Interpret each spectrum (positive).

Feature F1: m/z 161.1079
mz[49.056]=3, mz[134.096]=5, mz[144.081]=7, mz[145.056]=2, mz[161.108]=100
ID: C10H13N2+; most likely C10H12N2 as [M+H]+. No structure assigned. This scan alone may not settle the call. Confidence 0.80. Energy setting: 20.
Assigned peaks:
- 134.096 C9H12N+ (HCN lost)
- 144.081 C10H10N+ (NH3 lost)
- 161.108 precursor
Candidates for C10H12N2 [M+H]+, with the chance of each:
- Anatabine, C1=CCC(c2cccnc2)NC1: 17%
- 5,7-dimethyl-1H-isoindol-1-amine, Cc1cc(C)c2c(c1)C=NC2N: 13%
- 1-methyl-3,4-dihydroisoquinolin-3-amine, CC1=NC(N)Cc2ccccc21: 4%
- 2-(7H-cyclopenta[b]pyridin-5-yl)ethanamine, NCCC1=CCc2ncccc21: 3%
- Tryptamine, NCCc1c[nH]c2ccccc12: 3%
- not listed: 60%

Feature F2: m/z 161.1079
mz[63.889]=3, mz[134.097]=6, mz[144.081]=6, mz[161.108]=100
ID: C10H13N2+; most likely C10H12N2 as [M+H]+. No structure assigned. This scan alone may not settle the call. Confidence 0.78. Energy setting: 20.
Assigned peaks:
- 134.097 C9H12N+ (HCN lost)
- 144.081 C10H10N+ (NH3 lost)
- 161.108 precursor
Candidates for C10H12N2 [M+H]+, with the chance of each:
- Anatabine, C1=CCC(c2cccnc2)NC1: 17%
- 5,7-dimethyl-1H-isoindol-1-amine, Cc1cc(C)c2c(c1)C=NC2N: 13%
- 1-methyl-3,4-dihydroisoquinolin-3-amine, CC1=NC(N)Cc2ccccc21: 4%
- 2-(7H-cyclopenta[b]pyridin-5-yl)ethanamine, NCCC1=CCc2ncccc21: 3%
- Tryptamine, NCCc1c[nH]c2ccccc12: 3%
- not listed: 60%

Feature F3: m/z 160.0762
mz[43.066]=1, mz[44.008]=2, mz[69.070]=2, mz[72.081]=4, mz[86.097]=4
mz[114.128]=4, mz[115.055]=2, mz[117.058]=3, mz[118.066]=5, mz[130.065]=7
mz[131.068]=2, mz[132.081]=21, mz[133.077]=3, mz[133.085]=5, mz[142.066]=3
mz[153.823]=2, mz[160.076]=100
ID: [M+H]+ of C10H9NO; best candidate, uncertain: Indole-3-acetaldehyde, O=CCc1c[nH]c2ccccc12. Confidence 0.55. Energy setting: 50.
Assigned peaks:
- 115.055 C9H7+ (CH3NO lost)
- 117.058 C8H7N+•
- 118.066 C8H8N+ (C2H2O lost)
- 130.065 C9H8N+ (CH2O lost)
- 132.081 C9H10N+ (CO lost)
- 142.066 C10H8N+ (H2O lost)
- 160.076 precursor
Candidates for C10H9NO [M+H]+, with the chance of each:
- Indole-3-acetaldehyde, O=CCc1c[nH]c2ccccc12: 55%
- not listed: 45%

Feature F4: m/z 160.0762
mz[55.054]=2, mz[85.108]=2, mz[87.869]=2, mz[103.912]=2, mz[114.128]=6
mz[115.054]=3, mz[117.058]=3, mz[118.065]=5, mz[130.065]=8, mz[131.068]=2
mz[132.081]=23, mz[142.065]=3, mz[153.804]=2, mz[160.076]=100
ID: [M+H]+ of C10H9NO; best candidate, uncertain: Indole-3-acetaldehyde, O=CCc1c[nH]c2ccccc12. Confidence 0.54. Energy setting: 50.
Assigned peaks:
- 55.054 C4H7+
- 115.054 C9H7+ (CH3NO lost)
- 117.058 C8H7N+•
- 118.065 C8H8N+ (C2H2O lost)
- 130.065 C9H8N+ (CH2O lost)
- 132.081 C9H10N+ (CO lost)
- 142.065 C10H8N+ (H2O lost)
- 160.076 precursor
Candidates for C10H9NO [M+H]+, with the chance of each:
- Indole-3-acetaldehyde, O=CCc1c[nH]c2ccccc12: 54%
- not listed: 46%

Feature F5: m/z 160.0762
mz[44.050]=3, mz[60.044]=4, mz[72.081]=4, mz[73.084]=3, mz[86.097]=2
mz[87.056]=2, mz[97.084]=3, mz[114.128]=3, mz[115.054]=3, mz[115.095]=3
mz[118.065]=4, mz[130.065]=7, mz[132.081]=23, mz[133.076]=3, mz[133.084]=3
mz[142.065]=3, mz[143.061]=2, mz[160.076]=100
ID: C10H10NO+; most likely C10H9NO as [M+H]+. No structure assigned. Confidence 0.74. Energy setting: 50.
Assigned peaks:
- 44.050 C2H6N+
- 60.044 C2H6NO+
- 115.054 C9H7+ (CH3NO lost)
- 118.065 C8H8N+ (C2H2O lost)
- 130.065 C9H8N+ (CH2O lost)
- 132.081 C9H10N+ (CO lost)
- 142.065 C10H8N+ (H2O lost)
- 160.076 precursor
Candidates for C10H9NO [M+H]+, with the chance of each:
- Indole-3-acetaldehyde, O=CCc1c[nH]c2ccccc12: 20%
- not listed: 80%

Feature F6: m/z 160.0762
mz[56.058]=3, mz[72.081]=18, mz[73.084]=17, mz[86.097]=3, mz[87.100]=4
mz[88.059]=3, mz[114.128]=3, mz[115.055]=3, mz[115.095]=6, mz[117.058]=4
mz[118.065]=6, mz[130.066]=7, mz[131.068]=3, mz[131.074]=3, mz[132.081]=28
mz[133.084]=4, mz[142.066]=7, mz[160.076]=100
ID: [M+H]+ of C10H9NO; best candidate, uncertain: Indole-3-acetaldehyde, O=CCc1c[nH]c2ccccc12. Energy setting: 50.

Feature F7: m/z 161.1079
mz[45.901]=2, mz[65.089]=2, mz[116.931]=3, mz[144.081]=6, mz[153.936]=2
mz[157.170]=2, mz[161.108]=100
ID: Ion formula probably C10H13N2+. This scan alone may not settle the call. Energy setting: 20.

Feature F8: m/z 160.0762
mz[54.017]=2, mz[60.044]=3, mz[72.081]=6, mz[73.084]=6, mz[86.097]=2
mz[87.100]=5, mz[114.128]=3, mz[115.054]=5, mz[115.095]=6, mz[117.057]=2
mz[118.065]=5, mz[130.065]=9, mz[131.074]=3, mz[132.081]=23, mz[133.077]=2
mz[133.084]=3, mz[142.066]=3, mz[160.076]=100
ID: C10H10NO+; most likely C10H9NO as [M+H]+. No structure assigned. Confidence 0.74. Energy setting: 50.
Assigned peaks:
- 60.044 C2H6NO+
- 115.054 C9H7+ (CH3NO lost)
- 117.057 C8H7N+•
- 118.065 C8H8N+ (C2H2O lost)
- 130.065 C9H8N+ (CH2O lost)
- 131.074 C9H9N+•
- 132.081 C9H10N+ (CO lost)
- 142.066 C10H8N+ (H2O lost)
- 160.076 precursor
Candidates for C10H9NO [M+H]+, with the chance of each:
- Indole-3-acetaldehyde, O=CCc1c[nH]c2ccccc12: 20%
- not listed: 80%

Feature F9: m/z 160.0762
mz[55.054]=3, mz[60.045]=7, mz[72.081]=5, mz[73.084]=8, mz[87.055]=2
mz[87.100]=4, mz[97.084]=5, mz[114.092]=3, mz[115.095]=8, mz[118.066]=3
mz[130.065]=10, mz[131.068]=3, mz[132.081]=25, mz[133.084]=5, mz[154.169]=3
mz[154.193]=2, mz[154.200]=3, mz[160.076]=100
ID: C10H10NO+; most likely C10H9NO as [M+H]+. No structure assigned. Confidence 0.72. Energy setting: 50.
Assigned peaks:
- 55.054 C4H7+
- 60.045 C2H6NO+
- 118.066 C8H8N+ (C2H2O lost)
- 130.065 C9H8N+ (CH2O lost)
- 132.081 C9H10N+ (CO lost)
- 160.076 precursor
Candidates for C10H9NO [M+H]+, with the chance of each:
- Indole-3-acetaldehyde, O=CCc1c[nH]c2ccccc12: 19%
- not listed: 81%

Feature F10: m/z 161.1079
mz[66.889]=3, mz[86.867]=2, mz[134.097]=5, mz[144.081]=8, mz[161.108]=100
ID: C10H13N2+; most likely C10H12N2 as [M+H]+. No structure assigned. This scan alone may not settle the call. Confidence 0.81. Energy setting: 20.
Assigned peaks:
- 134.097 C9H12N+ (HCN lost)
- 144.081 C10H10N+ (NH3 lost)
- 161.108 precursor
Candidates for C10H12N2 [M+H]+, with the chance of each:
- Anatabine, C1=CCC(c2cccnc2)NC1: 17%
- 5,7-dimethyl-1H-isoindol-1-amine, Cc1cc(C)c2c(c1)C=NC2N: 13%
- 1-methyl-3,4-dihydroisoquinolin-3-amine, CC1=NC(N)Cc2ccccc21: 4%
- 2-(7H-cyclopenta[b]pyridin-5-yl)ethanamine, NCCC1=CCc2ncccc21: 3%
- Tryptamine, NCCc1c[nH]c2ccccc12: 3%
- not listed: 60%

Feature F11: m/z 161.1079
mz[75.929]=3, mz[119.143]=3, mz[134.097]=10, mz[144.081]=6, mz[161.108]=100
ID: C10H13N2+; most likely C10H12N2 as [M+H]+. No structure assigned. This scan alone may not settle the call. Confidence 0.79. Energy setting: 20.
Assigned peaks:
- 134.097 C9H12N+ (HCN lost)
- 144.081 C10H10N+ (NH3 lost)
- 161.108 precursor
Candidates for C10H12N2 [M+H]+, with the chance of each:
- Anatabine, C1=CCC(c2cccnc2)NC1: 17%
- 5,7-dimethyl-1H-isoindol-1-amine, Cc1cc(C)c2c(c1)C=NC2N: 13%
- 1-methyl-3,4-dihydroisoquinolin-3-amine, CC1=NC(N)Cc2ccccc21: 4%
- 2-(7H-cyclopenta[b]pyridin-5-yl)ethanamine, NCCC1=CCc2ncccc21: 3%
- Tryptamine, NCCc1c[nH]c2ccccc12: 3%
- not listed: 60%

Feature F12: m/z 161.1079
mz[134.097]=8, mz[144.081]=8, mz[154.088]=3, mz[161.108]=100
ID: C10H13N2+; most likely C10H12N2 as [M+H]+. No structure assigned. This scan alone may not settle the call. Confidence 0.72. Energy setting: 20.
Assigned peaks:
- 134.097 C9H12N+ (HCN lost)
- 144.081 C10H10N+ (NH3 lost)
- 161.108 precursor
Candidates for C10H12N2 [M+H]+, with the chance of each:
- Anatabine, C1=CCC(c2cccnc2)NC1: 15%
- 5,7-dimethyl-1H-isoindol-1-amine, Cc1cc(C)c2c(c1)C=NC2N: 12%
- 1-methyl-3,4-dihydroisoquinolin-3-amine, CC1=NC(N)Cc2ccccc21: 3%
- 2-(7H-cyclopenta[b]pyridin-5-yl)ethanamine, NCCC1=CCc2ncccc21: 3%
- Tryptamine, NCCc1c[nH]c2ccccc12: 3%
- not listed: 64%

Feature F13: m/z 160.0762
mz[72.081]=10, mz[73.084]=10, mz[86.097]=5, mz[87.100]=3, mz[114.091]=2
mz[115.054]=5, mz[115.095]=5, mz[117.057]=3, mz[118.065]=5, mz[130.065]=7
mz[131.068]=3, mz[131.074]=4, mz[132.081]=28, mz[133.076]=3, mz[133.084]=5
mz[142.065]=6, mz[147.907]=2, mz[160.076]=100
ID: [M+H]+ of C10H9NO; best candidate, uncertain: Indole-3-acetaldehyde, O=CCc1c[nH]c2ccccc12. Likely class: Indoles and derivatives. Confidence 0.51. Energy setting: 50.
Assigned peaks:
- 115.054 C9H7+ (CH3NO lost)
- 118.065 C8H8N+ (C2H2O lost)
- 130.065 C9H8N+ (CH2O lost)
- 131.074 C9H9N+•
- 132.081 C9H10N+ (CO lost)
- 142.065 C10H8N+ (H2O lost)
- 160.076 precursor
Candidates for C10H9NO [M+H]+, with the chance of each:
- Indole-3-acetaldehyde, O=CCc1c[nH]c2ccccc12: 51%
- not listed: 49%

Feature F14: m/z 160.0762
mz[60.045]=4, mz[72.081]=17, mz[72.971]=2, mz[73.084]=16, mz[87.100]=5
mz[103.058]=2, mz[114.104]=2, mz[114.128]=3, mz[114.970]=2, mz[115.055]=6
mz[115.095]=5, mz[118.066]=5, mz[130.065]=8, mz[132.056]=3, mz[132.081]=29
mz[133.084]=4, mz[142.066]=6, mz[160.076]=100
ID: [M+H]+ of C10H9NO; best candidate, uncertain: Indole-3-acetaldehyde, O=CCc1c[nH]c2ccccc12. Likely class: Indoles and derivatives. Confidence 0.51. Energy setting: 50.
Assigned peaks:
- 60.045 C2H6NO+
- 115.055 C9H7+ (CH3NO lost)
- 118.066 C8H8N+ (C2H2O lost)
- 130.065 C9H8N+ (CH2O lost)
- 132.081 C9H10N+ (CO lost)
- 142.066 C10H8N+ (H2O lost)
- 160.076 precursor
Candidates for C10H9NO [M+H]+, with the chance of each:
- Indole-3-acetaldehyde, O=CCc1c[nH]c2ccccc12: 51%
- not listed: 49%

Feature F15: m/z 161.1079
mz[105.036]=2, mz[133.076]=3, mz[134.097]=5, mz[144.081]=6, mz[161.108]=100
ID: Ion formula probably C10H13N2+. This scan alone may not settle the call. Confidence 0.75. Energy setting: 20.
Assigned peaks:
- 133.076 C8H9N2+ (C2H4 lost)
- 134.097 C9H12N+ (HCN lost)
- 144.081 C10H10N+ (NH3 lost)
- 161.108 precursor
Candidates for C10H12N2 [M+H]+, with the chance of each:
- Anatabine, C1=CCC(c2cccnc2)NC1: 13%
- Tryptamine, NCCc1c[nH]c2ccccc12: 11%
- NC1c2cnccc2CC12CC2: 7%
- 2,3,3a,4,5,6-hexahydropyrrolo[2,3-e]indole, c1cc2c([nH]1)CCC1CCN=C21: 6%
- 6,12-diazatricyclo[7.2.1.02,7]dodeca-2(7),3,5-triene, c1cnc2c(c1)C1CCC(C2)N1: 3%
- not listed: 60%

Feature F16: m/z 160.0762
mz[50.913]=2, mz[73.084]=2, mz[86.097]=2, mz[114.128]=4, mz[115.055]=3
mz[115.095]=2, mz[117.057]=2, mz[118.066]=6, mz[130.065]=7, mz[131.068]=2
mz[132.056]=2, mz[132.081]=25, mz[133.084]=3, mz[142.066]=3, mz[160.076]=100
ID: [M+H]+ of C10H9NO; best candidate, uncertain: Indole-3-acetaldehyde, O=CCc1c[nH]c2ccccc12. Confidence 0.55. Energy setting: 50.
Assigned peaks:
- 115.055 C9H7+ (CH3NO lost)
- 118.066 C8H8N+ (C2H2O lost)
- 130.065 C9H8N+ (CH2O lost)
- 132.081 C9H10N+ (CO lost)
- 142.066 C10H8N+ (H2O lost)
- 160.076 precursor
Candidates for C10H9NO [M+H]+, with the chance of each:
- Indole-3-acetaldehyde, O=CCc1c[nH]c2ccccc12: 55%
- not listed: 45%

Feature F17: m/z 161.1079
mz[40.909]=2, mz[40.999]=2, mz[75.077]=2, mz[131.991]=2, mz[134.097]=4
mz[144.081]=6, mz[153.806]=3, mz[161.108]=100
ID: Ion formula probably C10H13N2+. This scan alone may not settle the call. Energy setting: 20.

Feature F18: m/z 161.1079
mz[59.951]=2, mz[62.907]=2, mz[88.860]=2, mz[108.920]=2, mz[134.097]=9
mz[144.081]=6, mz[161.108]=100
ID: C10H13N2+; most likely C10H12N2 as [M+H]+. No structure assigned. This scan alone may not settle the call. Confidence 0.81. Energy setting: 20.
Assigned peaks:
- 134.097 C9H12N+ (HCN lost)
- 144.081 C10H10N+ (NH3 lost)
- 161.108 precursor
Candidates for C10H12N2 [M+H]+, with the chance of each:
- Anatabine, C1=CCC(c2cccnc2)NC1: 17%
- 5,7-dimethyl-1H-isoindol-1-amine, Cc1cc(C)c2c(c1)C=NC2N: 13%
- 1-methyl-3,4-dihydroisoquinolin-3-amine, CC1=NC(N)Cc2ccccc21: 4%
- 2-(7H-cyclopenta[b]pyridin-5-yl)ethanamine, NCCC1=CCc2ncccc21: 3%
- Tryptamine, NCCc1c[nH]c2ccccc12: 3%
- not listed: 60%

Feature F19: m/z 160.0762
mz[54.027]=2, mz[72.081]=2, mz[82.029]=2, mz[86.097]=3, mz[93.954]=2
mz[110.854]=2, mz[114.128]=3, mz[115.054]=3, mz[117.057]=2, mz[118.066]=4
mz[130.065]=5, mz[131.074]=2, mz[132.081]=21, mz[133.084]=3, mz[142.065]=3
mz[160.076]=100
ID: [M+H]+ of C10H9NO; best candidate, uncertain: Indole-3-acetaldehyde, O=CCc1c[nH]c2ccccc12. Confidence 0.55. Energy setting: 50.
Assigned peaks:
- 82.029 C4H4NO+ (C6H6 lost)
- 115.054 C9H7+ (CH3NO lost)
- 117.057 C8H7N+•
- 118.066 C8H8N+ (C2H2O lost)
- 130.065 C9H8N+ (CH2O lost)
- 132.081 C9H10N+ (CO lost)
- 142.065 C10H8N+ (H2O lost)
- 160.076 precursor
Candidates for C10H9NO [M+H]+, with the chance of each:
- Indole-3-acetaldehyde, O=CCc1c[nH]c2ccccc12: 55%
- not listed: 45%

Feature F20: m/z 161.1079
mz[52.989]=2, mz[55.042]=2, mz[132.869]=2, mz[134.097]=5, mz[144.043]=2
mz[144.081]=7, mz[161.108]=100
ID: C10H13N2+; most likely C10H12N2 as [M+H]+. No structure assigned. Confidence 0.86. Energy setting: 20.
Assigned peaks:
- 134.097 C9H12N+ (HCN lost)
- 144.081 C10H10N+ (NH3 lost)
- 161.108 precursor
Candidates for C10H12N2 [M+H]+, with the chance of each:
- Anatabine, C1=CCC(c2cccnc2)NC1: 21%
- 5,7-dimethyl-1H-isoindol-1-amine, Cc1cc(C)c2c(c1)C=NC2N: 16%
- 1-methyl-3,4-dihydroisoquinolin-3-amine, CC1=NC(N)Cc2ccccc21: 4%
- 2-(7H-cyclopenta[b]pyridin-5-yl)ethanamine, NCCC1=CCc2ncccc21: 4%
- Tryptamine, NCCc1c[nH]c2ccccc12: 4%
- not listed: 51%

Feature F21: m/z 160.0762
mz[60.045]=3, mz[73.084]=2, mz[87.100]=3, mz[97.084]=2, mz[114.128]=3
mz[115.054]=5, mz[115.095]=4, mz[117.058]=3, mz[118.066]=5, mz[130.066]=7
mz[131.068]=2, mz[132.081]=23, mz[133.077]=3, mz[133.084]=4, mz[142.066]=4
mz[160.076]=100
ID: [M+H]+ of C10H9NO; best candidate, uncertain: Indole-3-acetaldehyde, O=CCc1c[nH]c2ccccc12. Confidence 0.55. Energy setting: 50.
Assigned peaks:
- 60.045 C2H6NO+
- 115.054 C9H7+ (CH3NO lost)
- 117.058 C8H7N+•
- 118.066 C8H8N+ (C2H2O lost)
- 130.066 C9H8N+ (CH2O lost)
- 132.081 C9H10N+ (CO lost)
- 142.066 C10H8N+ (H2O lost)
- 160.076 precursor
Candidates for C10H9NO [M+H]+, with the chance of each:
- Indole-3-acetaldehyde, O=CCc1c[nH]c2ccccc12: 55%
- not listed: 45%

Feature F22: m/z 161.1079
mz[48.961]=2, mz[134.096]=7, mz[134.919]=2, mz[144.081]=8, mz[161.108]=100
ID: C10H13N2+; most likely C10H12N2 as [M+H]+. No structure assigned. This scan alone may not settle the call. Confidence 0.81. Energy setting: 20.
Assigned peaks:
- 134.096 C9H12N+ (HCN lost)
- 144.081 C10H10N+ (NH3 lost)
- 161.108 precursor
Candidates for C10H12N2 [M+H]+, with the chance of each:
- Anatabine, C1=CCC(c2cccnc2)NC1: 17%
- 5,7-dimethyl-1H-isoindol-1-amine, Cc1cc(C)c2c(c1)C=NC2N: 13%
- 1-methyl-3,4-dihydroisoquinolin-3-amine, CC1=NC(N)Cc2ccccc21: 4%
- 2-(7H-cyclopenta[b]pyridin-5-yl)ethanamine, NCCC1=CCc2ncccc21: 3%
- Tryptamine, NCCc1c[nH]c2ccccc12: 3%
- not listed: 60%

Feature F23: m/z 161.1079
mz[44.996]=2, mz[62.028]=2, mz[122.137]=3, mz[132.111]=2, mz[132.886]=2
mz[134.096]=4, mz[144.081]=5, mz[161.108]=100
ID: Ion formula probably C10H13N2+. This scan alone may not settle the call. Energy setting: 20.

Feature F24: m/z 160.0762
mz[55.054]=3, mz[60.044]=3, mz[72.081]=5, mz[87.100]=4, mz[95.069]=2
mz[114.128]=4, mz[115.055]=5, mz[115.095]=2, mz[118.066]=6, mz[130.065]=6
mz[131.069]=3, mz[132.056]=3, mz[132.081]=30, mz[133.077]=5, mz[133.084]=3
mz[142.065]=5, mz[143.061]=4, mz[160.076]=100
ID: [M+H]+ of C10H9NO; best candidate, uncertain: Indole-3-acetaldehyde, O=CCc1c[nH]c2ccccc12. Confidence 0.54. Energy setting: 50.
Assigned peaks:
- 55.054 C4H7+
- 60.044 C2H6NO+
- 115.055 C9H7+ (CH3NO lost)
- 118.066 C8H8N+ (C2H2O lost)
- 130.065 C9H8N+ (CH2O lost)
- 132.081 C9H10N+ (CO lost)
- 142.065 C10H8N+ (H2O lost)
- 160.076 precursor
Candidates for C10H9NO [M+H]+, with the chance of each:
- Indole-3-acetaldehyde, O=CCc1c[nH]c2ccccc12: 54%
- not listed: 46%

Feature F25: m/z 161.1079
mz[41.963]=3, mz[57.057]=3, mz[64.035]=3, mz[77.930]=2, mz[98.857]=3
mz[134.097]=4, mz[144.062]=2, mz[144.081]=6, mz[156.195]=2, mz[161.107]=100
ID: Ion formula probably C10H13N2+. This scan alone may not settle the call. Energy setting: 20.

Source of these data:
Organism or sample type: Bacteroides uniformis
Acquired on: Thermo Orbitrap Exploris 480
Sample metadata: strain: strain G5; medium: tryptic soy broth; material: culture supernatant; chromatography: Reversed phase; CORTECS UPLC T3 (50 x 2.1mm, 1.6um); condition: MECFS; sample source: Human gut bacteria
Title: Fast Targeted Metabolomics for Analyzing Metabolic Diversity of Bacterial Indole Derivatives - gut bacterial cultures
